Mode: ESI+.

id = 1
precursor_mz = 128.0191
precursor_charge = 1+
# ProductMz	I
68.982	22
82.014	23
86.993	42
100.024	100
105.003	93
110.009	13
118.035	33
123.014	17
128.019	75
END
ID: Reads as magnesium adduct ion (MgC3H6NO3+). Elutes at 0.2 min.

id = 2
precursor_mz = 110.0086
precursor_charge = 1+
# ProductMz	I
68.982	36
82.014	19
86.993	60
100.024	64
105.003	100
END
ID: Reads as magnesium adduct ion (MgC3H4NO2+). Elutes at 0.2 min.

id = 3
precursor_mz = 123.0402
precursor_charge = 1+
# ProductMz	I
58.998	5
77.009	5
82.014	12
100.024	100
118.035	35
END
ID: Reads as magnesium adduct ion (MgC4H7N2O+). Elutes at 0.3 min.

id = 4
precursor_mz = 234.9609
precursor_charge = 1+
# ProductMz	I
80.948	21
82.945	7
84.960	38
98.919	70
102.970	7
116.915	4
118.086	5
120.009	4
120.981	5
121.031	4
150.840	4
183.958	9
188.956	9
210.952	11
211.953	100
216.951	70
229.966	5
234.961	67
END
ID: Reads as inorganic or metal-containing ion. Elutes at 0.3 min.

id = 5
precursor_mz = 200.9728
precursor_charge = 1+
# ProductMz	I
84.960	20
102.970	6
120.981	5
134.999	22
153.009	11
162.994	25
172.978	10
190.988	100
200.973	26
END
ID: Reads as calcium adduct ion (CaC8H3NO3+). Elutes at 0.2 min.

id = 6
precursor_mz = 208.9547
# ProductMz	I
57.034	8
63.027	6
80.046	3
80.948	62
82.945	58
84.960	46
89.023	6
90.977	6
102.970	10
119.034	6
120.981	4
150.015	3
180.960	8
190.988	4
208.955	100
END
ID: Reads as inorganic or metal-containing ion. Elutes at 0.3 min.

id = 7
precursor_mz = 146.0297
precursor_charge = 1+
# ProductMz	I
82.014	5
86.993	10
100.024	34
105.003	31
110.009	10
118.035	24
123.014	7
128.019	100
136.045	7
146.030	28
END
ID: Reads as magnesium adduct ion (MgC3H8NO4+). Elutes at 0.2 min.

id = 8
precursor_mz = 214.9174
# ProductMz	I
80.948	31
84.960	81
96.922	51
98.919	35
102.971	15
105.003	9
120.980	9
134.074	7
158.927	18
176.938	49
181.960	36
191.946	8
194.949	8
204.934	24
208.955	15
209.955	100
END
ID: Reads as inorganic or metal-containing ion. This scan alone may not settle the call. Elutes at 0.3 min.

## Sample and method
MS platform: Q Exactive
Preparation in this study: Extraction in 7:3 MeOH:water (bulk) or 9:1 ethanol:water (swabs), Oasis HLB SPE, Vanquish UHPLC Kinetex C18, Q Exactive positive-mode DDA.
Run details: run type: pooled QC; method: C18 reversed-phase, positive mode, Q Exactive DDA
Data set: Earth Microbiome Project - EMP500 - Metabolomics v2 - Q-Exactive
